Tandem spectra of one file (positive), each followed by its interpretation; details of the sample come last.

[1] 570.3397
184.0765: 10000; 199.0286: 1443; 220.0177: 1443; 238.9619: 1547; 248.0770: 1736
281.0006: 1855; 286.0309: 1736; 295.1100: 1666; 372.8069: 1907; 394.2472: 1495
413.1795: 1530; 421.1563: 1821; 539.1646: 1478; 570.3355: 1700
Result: Not annotated. RT 4.0 min.

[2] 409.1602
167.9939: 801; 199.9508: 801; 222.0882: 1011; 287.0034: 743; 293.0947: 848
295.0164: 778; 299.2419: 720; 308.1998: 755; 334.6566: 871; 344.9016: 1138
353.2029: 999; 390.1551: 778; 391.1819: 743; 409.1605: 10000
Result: Best ion formula, uncertain: C22H26NaO6+. A better scan would help confirm this. RT 5.3 min.

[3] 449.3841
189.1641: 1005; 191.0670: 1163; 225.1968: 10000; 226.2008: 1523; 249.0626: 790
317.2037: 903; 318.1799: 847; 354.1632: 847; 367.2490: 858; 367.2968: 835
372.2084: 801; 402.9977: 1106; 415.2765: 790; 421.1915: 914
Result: The ion at 225.1968 would be the monomer if this is a proton-bound dimer. Ranked ion formulas (unconfirmed): C26H49N4O2+, score 0.21. RT 5.1 min.

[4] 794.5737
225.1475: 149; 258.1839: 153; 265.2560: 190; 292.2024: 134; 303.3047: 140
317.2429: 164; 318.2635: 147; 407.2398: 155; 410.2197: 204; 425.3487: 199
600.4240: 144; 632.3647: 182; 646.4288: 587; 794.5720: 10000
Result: Ion formula C43H81NNaO10+; adduct and structure open. This ion alone may not settle the call. RT 9.2 min.

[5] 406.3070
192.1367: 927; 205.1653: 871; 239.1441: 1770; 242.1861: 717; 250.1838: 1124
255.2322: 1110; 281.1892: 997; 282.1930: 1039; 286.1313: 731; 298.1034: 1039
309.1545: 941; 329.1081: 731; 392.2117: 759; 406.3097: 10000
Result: Best ion formula, uncertain: C26H41NNaO+. This ion alone may not settle the call. RT 8.5 min.

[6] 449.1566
171.0812: 994 "C12H11O+"; 175.1079: 1017; 184.0698: 1129; 215.0724: 2559; 227.0701: 10000 "C14H11O3+"
228.0768: 1978 "C14H12O3+•"; 304.2951: 1162; 313.1484: 939; 325.3159: 1095; 327.1353: 1296 "C21H20NaO2+"
349.1135: 1262; 380.0458: 1050; 419.1356: 1106; 449.1571: 4849 "C24H26NaO7+ precursor"
Result: Ion C24H26NaO7+, likely [M+Na]+ of C24H26O7; structure open. (p = 0.82). RT 7.1 min.
Possible structures for C24H26O7 [M+Na]+ (probability): CC=C(C)C(=O)OC1c2c(ccc3ccc(=O)oc23)OC(C)(C)C1OC(=O)C(C)=CC, p=0.20; Archangelicine, CC=C(C)C(=O)OC1c2c(ccc3ccc(=O)oc23)OC1C(C)(C)OC(=O)C(C)=CC, p=0.06; Calipteryxin, CC=C(C)C(=O)OC1C(OC(=O)C=C(C)C)c2c(ccc3ccc(=O)oc23)OC1(C)C, p=0.03; something else, p=0.71

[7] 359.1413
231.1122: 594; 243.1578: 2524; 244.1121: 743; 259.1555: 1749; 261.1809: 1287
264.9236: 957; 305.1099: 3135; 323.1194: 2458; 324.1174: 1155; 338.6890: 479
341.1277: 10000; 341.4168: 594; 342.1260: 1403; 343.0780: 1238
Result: Losses from the precursor: 2 H2O to 323.1194, 3 H2O to 305.1099. RT 5.9 min.

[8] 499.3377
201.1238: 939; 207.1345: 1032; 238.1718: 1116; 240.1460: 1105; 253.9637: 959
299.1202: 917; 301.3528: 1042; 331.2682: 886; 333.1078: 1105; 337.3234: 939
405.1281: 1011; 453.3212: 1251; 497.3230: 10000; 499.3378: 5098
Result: Ranked ion formulas (unconfirmed): C26H47N2O7+, score 0.16. RT 5.3 min.

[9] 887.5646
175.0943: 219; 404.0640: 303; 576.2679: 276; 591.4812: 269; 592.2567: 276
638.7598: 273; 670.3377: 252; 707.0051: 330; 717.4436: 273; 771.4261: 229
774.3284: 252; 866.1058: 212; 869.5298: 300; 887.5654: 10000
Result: Best ion formula, uncertain: C55H75N4O6+. A better scan would help confirm this. RT 12.1 min.

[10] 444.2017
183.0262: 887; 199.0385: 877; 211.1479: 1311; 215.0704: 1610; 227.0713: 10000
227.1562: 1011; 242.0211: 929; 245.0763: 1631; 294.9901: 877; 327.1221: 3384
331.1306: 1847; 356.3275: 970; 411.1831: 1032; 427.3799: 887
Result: Best ion formula, uncertain: C24H30NO7+. RT 7.1 min.

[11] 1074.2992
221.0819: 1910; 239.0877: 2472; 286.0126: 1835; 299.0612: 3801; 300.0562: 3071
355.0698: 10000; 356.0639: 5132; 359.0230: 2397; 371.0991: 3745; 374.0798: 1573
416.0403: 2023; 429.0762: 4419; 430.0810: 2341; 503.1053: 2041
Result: Reads as siloxane background ion. A better scan would help confirm this. (p = 0.93). RT 11.7 min.

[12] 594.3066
179.0858: 724 "C14H11+"; 219.0671: 703 "C13H7N4+"; 228.1283: 717; 276.8746: 984; 277.0588: 594
292.8851: 1216; 294.8950: 630; 311.1259: 10000 "C17H17N3O3+•"; 312.1317: 1274; 329.1137: 739
329.1330: 673 "C26H17+"; 343.1962: 565; 472.2319: 673 "C27H30N5O3+"; 558.2864: 594 "C35H36N5O2+"
Result: Best ion formula, uncertain: C35H40N5O4+. (p = 0.66). RT 5.9 min.

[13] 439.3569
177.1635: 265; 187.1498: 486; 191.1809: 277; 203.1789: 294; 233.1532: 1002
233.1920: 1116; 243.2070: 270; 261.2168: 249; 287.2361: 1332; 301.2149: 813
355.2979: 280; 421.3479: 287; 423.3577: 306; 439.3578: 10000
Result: Ion formula C30H47O2+; adduct and structure open. RT 9.2 min.

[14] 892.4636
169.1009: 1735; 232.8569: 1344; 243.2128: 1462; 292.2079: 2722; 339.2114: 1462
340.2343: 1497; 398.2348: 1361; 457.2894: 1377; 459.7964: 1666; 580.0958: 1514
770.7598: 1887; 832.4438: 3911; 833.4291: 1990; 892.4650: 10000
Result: Losses from the precursor: C2H4O2 to 832.4438. RT 7.9 min.

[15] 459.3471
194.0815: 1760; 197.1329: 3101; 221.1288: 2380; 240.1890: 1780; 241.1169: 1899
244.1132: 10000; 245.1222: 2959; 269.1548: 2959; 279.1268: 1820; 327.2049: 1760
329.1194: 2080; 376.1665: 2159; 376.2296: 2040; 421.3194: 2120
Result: Best ion formula, uncertain: C29H47O4+. Some main peaks are unassigned, so the spectrum may be mixed. RT 5.6 min.

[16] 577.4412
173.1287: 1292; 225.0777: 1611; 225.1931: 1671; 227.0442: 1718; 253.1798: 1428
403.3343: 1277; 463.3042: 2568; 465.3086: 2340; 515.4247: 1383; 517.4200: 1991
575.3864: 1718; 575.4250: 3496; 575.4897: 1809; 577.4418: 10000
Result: Losses from the precursor: C2H4O2 to 517.4200. RT 10.5 min.

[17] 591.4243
193.0455: 237; 291.1153: 347; 302.1728: 315; 317.2219: 250; 334.2149: 801
411.3600: 10000 "C29H47O+"; 412.3645: 2666; 413.3614: 443 "C25H49O4+"; 419.2587: 258; 429.3706: 320
506.3604: 269; 515.4024: 261; 589.3413: 400; 589.4332: 1844
Result: Best ion formula, uncertain: C35H59O7+. (p = 0.67). RT 8.0 min.
Possible structures for C35H58O7 [M+H]+ (probability): CCC(CCC(C)C1CCC2C3C(=O)C=C4CC(OC5OC(CO)C(O)C(O)C5O)CCC4(C)C3CCC12C)C(C)C, p=0.47; something else, p=0.53

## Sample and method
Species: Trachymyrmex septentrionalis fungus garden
Acquired on: maXis
Study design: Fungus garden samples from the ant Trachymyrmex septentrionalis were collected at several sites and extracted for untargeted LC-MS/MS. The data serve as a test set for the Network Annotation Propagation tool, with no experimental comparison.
Extract: dichloromethane/methanol
Material: fungus garden
Method: C18 reversed phase, ESI, maXis Q-TOF
Data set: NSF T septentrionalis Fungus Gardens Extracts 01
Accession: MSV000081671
